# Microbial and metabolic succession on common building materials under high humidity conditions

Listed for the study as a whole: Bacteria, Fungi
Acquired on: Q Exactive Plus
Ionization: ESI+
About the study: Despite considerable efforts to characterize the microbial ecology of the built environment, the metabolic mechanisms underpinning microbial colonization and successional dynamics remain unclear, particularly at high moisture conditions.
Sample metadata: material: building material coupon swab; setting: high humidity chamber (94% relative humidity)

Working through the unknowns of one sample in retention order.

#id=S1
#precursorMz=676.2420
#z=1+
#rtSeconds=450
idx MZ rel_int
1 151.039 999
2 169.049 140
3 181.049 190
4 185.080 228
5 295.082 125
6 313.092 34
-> Likely formula C29H38O17 ([M+NH4]+, ion C29H42NO17+). Class: Tannins.
Fragment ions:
- m/z 295.082 C14H15O7+
- m/z 185.080 C9H13O4+
- m/z 181.049 C9H9O4+
- m/z 169.049 C8H9O4+
- m/z 151.039 C8H7O3+

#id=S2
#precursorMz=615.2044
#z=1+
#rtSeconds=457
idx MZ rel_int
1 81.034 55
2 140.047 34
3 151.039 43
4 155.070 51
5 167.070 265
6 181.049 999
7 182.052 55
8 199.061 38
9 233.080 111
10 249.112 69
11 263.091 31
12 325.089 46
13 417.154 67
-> Likely formula C31H34O13 ([M+H]+, ion C31H35O13+). Class: Tannins.
Fragment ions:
- m/z 417.154 C22H25O8+
- m/z 249.112 C14H17O4+
- m/z 233.080 C13H13O4+
- m/z 181.049 C9H9O4+
- m/z 167.070 C9H11O3+
- m/z 155.070 C8H11O3+
- m/z 151.039 C8H7O3+
- m/z 81.034 C5H5O+

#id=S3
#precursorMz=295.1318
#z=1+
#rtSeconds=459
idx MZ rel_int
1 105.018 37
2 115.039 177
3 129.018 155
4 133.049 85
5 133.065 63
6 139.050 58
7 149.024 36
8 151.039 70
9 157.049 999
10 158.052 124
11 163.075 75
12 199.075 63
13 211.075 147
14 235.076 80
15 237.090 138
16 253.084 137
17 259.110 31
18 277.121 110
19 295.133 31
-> Best ion formula, uncertain: C19H19O3+. Much of the strong signal is not assigned to this ion.

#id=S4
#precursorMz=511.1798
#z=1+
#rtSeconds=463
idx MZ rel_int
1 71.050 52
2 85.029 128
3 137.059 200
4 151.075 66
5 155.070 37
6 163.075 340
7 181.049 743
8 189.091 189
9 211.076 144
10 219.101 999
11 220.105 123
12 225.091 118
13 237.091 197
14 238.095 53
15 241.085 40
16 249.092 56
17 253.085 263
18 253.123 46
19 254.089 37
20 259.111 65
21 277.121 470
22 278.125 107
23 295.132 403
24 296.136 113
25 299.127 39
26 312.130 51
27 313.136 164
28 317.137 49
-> Likely formula C24H30O12 ([M+H]+, ion C24H31O12+).
Fragment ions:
- m/z 317.137 C18H21O5+
- m/z 295.132 C19H19O3+
- m/z 277.121 C19H17O2+
- m/z 259.111 C19H15O+
- m/z 253.123 C17H17O2+
- m/z 253.085 C16H13O3+
- m/z 249.092 C17H13O2+
- m/z 241.085 C15H13O3+
- m/z 237.091 C16H13O2+
- m/z 225.091 C15H13O2+
- m/z 219.101 C13H15O3+
- m/z 211.076 C14H11O2+
- m/z 189.091 C12H13O2+
- m/z 181.049 C9H9O4+
- m/z 163.075 C10H11O2+
- m/z 151.075 C9H11O2+
- m/z 137.059 C8H9O2+
- m/z 85.029 C4H5O2+
- m/z 71.050 C4H7O+

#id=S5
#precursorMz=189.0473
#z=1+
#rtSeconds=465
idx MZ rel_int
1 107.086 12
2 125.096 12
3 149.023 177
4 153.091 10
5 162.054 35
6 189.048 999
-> No annotation.

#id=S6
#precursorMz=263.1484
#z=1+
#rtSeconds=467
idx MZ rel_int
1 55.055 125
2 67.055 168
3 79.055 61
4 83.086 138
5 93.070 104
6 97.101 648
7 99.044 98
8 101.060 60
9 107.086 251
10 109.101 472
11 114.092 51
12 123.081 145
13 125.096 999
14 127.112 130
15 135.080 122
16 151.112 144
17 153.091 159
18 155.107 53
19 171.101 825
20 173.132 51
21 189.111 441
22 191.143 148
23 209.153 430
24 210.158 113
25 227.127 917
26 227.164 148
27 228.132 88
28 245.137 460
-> Probably MG 9:1;O2, C12H22O6, as [M+H]+.
Fragment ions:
- m/z 245.137 C12H21O5+ loss of H2O
- m/z 227.127 C12H19O4+ loss of 2 H2O
- m/z 189.111 C9H17O4+ loss of C3H6O2
- m/z 171.101 C9H15O3+ loss of C3H8O3
- m/z 155.107 C9H15O2+
- m/z 153.091 C9H13O2+
- m/z 151.112 C10H15O+
- m/z 135.080 C9H11O+
- m/z 127.112 C8H15O+
- m/z 125.096 C8H13O+
- m/z 123.081 C8H11O+
- m/z 109.101 C8H13+
- m/z 107.086 C8H11+
- m/z 101.060 C5H9O2+
- m/z 99.044 C5H7O2+
- m/z 97.101 C7H13+
- m/z 93.070 C7H9+
- m/z 83.086 C6H11+
- m/z 79.055 C6H7+
- m/z 67.055 C5H7+
- m/z 55.055 C4H7+

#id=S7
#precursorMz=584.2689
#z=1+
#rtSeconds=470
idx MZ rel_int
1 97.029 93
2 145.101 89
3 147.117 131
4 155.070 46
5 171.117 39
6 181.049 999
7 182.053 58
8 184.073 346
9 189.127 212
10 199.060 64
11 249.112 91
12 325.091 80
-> Formula candidates: C28H42NO12+ (score 0.55, explains 90%). The first would be C28H38O12 as [M+NH4]+. Assuming C28H42NO12+: fragments: 325.091 C15H17O8+, 249.112 C14H17O4+, 199.060 C9H11O5+, 189.127 C13H17O+, 181.049 C9H9O4+, 155.070 C8H11O3+, 147.117 C11H15+, 145.101 C11H13+, 97.029 C5H5O2+.

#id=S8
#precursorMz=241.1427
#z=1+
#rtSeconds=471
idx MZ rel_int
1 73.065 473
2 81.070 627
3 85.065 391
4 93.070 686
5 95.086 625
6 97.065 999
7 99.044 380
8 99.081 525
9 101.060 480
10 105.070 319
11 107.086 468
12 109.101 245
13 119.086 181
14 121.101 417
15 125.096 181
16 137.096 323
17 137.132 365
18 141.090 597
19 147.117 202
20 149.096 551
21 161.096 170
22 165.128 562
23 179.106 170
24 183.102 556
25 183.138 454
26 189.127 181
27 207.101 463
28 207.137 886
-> Likely formula C13H20O4 ([M+H]+, ion C13H21O4+).
Fragment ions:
- m/z 207.101 C12H15O3+ loss of CH6O
- m/z 183.138 C11H19O2+ loss of C2H2O2
- m/z 183.102 C10H15O3+ loss of C3H6O
- m/z 179.106 C11H15O2+ loss of C2H6O2
- m/z 165.128 C11H17O+ loss of C2H4O3
- m/z 161.096 C11H13O+ loss of C2H8O3
- m/z 149.096 C10H13O+ loss of C3H8O3
- m/z 147.117 C11H15+ loss of C2H6O4
- m/z 141.090 C8H13O2+
- m/z 137.132 C10H17+
- m/z 137.096 C9H13O+
- m/z 125.096 C8H13O+
- m/z 121.101 C9H13+
- m/z 119.086 C9H11+
- m/z 109.101 C8H13+
- m/z 107.086 C8H11+
- m/z 105.070 C8H9+
- m/z 101.060 C5H9O2+
- m/z 99.081 C6H11O+
- m/z 99.044 C5H7O2+
- m/z 97.065 C6H9O+
- m/z 95.086 C7H11+
- m/z 93.070 C7H9+
- m/z 85.065 C5H9O+
- m/z 81.070 C6H9+
- m/z 73.065 C4H9O+

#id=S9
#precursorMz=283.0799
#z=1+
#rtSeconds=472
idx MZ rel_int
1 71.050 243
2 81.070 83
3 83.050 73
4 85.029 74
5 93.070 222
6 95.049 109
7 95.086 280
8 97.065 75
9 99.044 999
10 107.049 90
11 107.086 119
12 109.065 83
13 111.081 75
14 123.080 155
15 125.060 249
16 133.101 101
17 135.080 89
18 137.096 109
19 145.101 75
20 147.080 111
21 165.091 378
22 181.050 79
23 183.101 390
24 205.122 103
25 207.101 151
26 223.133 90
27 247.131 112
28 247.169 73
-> Best ion formula, uncertain: C13H15O7+. This scan alone may not settle the call.
Fragment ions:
- m/z 183.101 C10H15O3+ loss of C3O4
- m/z 181.050 C9H9O4+
- m/z 165.091 C10H13O2+
- m/z 147.080 C10H11O+
- m/z 137.096 C9H13O+
- m/z 135.080 C9H11O+
- m/z 133.101 C10H13+
- m/z 125.060 C7H9O2+
- m/z 123.080 C8H11O+
- m/z 111.081 C7H11O+
- m/z 109.065 C7H9O+
- m/z 107.086 C8H11+
- m/z 107.049 C7H7O+
- m/z 99.044 C5H7O2+
- m/z 97.065 C6H9O+
- m/z 95.086 C7H11+
- m/z 95.049 C6H7O+
- m/z 93.070 C7H9+
- m/z 85.029 C4H5O2+
- m/z 83.050 C5H7O+
- m/z 81.070 C6H9+
- m/z 71.050 C4H7O+

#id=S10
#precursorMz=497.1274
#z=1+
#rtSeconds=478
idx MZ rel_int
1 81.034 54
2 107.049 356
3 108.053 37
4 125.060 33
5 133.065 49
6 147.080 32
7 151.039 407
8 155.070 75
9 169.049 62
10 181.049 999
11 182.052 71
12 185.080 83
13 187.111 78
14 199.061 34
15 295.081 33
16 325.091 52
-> Tentatively COc1cc(C(=O)OCC2OC(Oc3cc(C(=O)O)ccc3O)C(O)C(O)C2O)cc(OC)c1O or a related isomer (C22H24O13, [M+H]+). Class: Tannins.
Fragment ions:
- m/z 325.091 C15H17O8+
- m/z 187.111 C13H15O+
- m/z 185.080 C9H13O4+
- m/z 181.049 C9H9O4+
- m/z 169.049 C8H9O4+
- m/z 155.070 C8H11O3+
- m/z 151.039 C8H7O3+
- m/z 133.065 C9H9O+
- m/z 107.049 C7H7O+
- m/z 81.034 C5H5O+

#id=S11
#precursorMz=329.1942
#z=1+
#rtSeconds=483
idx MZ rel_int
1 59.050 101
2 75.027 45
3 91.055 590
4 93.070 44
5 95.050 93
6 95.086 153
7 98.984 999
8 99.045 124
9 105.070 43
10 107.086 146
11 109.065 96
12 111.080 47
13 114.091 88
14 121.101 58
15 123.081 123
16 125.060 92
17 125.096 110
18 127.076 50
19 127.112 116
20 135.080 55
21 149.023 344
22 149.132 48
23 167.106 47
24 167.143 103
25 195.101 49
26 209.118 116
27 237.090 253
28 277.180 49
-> Best ion formula, uncertain: C17H29O6+. This spectrum alone may not be enough to confirm it.
Fragment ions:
- m/z 209.118 C12H17O3+
- m/z 195.101 C11H15O3+
- m/z 167.143 C11H19O+
- m/z 167.106 C10H15O2+
- m/z 149.132 C11H17+
- m/z 149.023 C8H5O3+
- m/z 135.080 C9H11O+
- m/z 127.112 C8H15O+
- m/z 127.076 C7H11O2+
- m/z 125.096 C8H13O+
- m/z 125.060 C7H9O2+
- m/z 123.081 C8H11O+
- m/z 121.101 C9H13+
- m/z 111.080 C7H11O+
- m/z 109.065 C7H9O+
- m/z 107.086 C8H11+
- m/z 105.070 C8H9+
- m/z 99.045 C5H7O2+
- m/z 95.086 C7H11+
- m/z 95.050 C6H7O+
- m/z 93.070 C7H9+
- m/z 91.055 C7H7+
- m/z 59.050 C3H7O+

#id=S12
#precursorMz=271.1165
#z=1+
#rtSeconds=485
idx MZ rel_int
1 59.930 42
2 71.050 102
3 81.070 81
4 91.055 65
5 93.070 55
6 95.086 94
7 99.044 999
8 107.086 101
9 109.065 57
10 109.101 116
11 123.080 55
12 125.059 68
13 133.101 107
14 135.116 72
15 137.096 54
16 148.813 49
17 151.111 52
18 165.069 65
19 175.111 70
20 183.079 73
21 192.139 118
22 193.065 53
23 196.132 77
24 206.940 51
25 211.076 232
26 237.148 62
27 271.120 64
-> Formula candidates: C13H19O6+ (score 0.50, explains 75%). The first would be C13H18O6 as [M+H]+. Assuming C13H19O6+: main product ions: 175.111 C12H15O+, 151.111 C10H15O+, 137.096 C9H13O+, 135.116 C10H15+, 133.101 C10H13+, 125.059 C7H9O2+, 123.080 C8H11O+, 109.101 C8H13+, 109.065 C7H9O+, 107.086 C8H11+, 99.044 C5H7O2+, 95.086 C7H11+, 93.070 C7H9+, 91.055 C7H7+, 81.070 C6H9+, 71.050 C4H7O+.

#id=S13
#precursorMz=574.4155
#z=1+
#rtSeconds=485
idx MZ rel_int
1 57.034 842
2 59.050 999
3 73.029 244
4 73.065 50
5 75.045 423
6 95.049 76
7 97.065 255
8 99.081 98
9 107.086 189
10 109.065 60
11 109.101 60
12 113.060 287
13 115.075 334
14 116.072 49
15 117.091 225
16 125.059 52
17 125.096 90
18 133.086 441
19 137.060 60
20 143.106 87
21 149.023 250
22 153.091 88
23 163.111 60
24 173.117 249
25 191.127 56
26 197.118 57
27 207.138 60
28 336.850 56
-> Best ion formula, uncertain: C27H60NO11+. This spectrum alone may not be enough to confirm it.
Fragment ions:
- m/z 207.138 C13H19O2+
- m/z 197.118 C11H17O3+
- m/z 191.127 C9H19O4+
- m/z 173.117 C9H17O3+
- m/z 163.111 C11H15O+
- m/z 153.091 C9H13O2+
- m/z 149.023 C8H5O3+
- m/z 143.106 C8H15O2+
- m/z 137.060 C8H9O2+
- m/z 133.086 C6H13O3+
- m/z 125.096 C8H13O+
- m/z 125.059 C7H9O2+
- m/z 117.091 C6H13O2+
- m/z 115.075 C6H11O2+
- m/z 113.060 C6H9O2+
- m/z 109.101 C8H13+
- m/z 109.065 C7H9O+
- m/z 107.086 C8H11+
- m/z 99.081 C6H11O+
- m/z 97.065 C6H9O+
- m/z 95.049 C6H7O+
- m/z 75.045 C3H7O2+
- m/z 73.065 C4H9O+
- m/z 73.029 C3H5O2+
- m/z 59.050 C3H7O+
- m/z 57.034 C3H5O+

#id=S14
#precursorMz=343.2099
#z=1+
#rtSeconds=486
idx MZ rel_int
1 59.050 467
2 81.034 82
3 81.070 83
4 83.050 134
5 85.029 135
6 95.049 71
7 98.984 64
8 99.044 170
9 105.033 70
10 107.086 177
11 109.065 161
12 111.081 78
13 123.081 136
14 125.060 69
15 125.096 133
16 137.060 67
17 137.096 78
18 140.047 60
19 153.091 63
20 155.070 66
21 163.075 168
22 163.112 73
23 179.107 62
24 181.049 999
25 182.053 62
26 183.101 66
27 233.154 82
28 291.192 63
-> Likely formula C18H30O6 ([M+H]+, ion C18H31O6+).
Fragment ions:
- m/z 233.154 C15H21O2+
- m/z 183.101 C10H15O3+
- m/z 181.049 C9H9O4+
- m/z 179.107 C11H15O2+
- m/z 163.112 C11H15O+
- m/z 163.075 C10H11O2+
- m/z 155.070 C8H11O3+
- m/z 153.091 C9H13O2+
- m/z 137.096 C9H13O+
- m/z 137.060 C8H9O2+
- m/z 125.096 C8H13O+
- m/z 125.060 C7H9O2+
- m/z 123.081 C8H11O+
- m/z 111.081 C7H11O+
- m/z 109.065 C7H9O+
- m/z 107.086 C8H11+
- m/z 105.033 C7H5O+
- m/z 99.044 C5H7O2+
- m/z 95.049 C6H7O+
- m/z 85.029 C4H5O2+
- m/z 83.050 C5H7O+
- m/z 81.070 C6H9+
- m/z 81.034 C5H5O+
- m/z 59.050 C3H7O+

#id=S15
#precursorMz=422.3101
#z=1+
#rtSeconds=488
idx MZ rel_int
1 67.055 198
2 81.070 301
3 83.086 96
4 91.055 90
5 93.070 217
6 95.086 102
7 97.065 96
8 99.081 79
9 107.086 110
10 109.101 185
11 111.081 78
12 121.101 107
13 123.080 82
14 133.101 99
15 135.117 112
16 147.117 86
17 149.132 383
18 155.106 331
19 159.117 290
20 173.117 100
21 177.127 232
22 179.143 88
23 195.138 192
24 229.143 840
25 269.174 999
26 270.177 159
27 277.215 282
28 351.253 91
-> Best ion formula, uncertain: C21H44NO7+.
Fragment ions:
- m/z 351.253 C21H35O4+ loss of H9NO3
- m/z 277.215 C18H29O2+
- m/z 229.143 C12H21O4+
- m/z 195.138 C12H19O2+
- m/z 179.143 C12H19O+
- m/z 177.127 C12H17O+
- m/z 173.117 C9H17O3+
- m/z 159.117 C12H15+
- m/z 155.106 C9H15O2+
- m/z 149.132 C11H17+
- m/z 147.117 C11H15+
- m/z 135.117 C10H15+
- m/z 133.101 C10H13+
- m/z 123.080 C8H11O+
- m/z 121.101 C9H13+
- m/z 111.081 C7H11O+
- m/z 109.101 C8H13+
- m/z 107.086 C8H11+
- m/z 99.081 C6H11O+
- m/z 97.065 C6H9O+
- m/z 95.086 C7H11+
- m/z 93.070 C7H9+
- m/z 91.055 C7H7+
- m/z 83.086 C6H11+
- m/z 81.070 C6H9+
- m/z 67.055 C5H7+
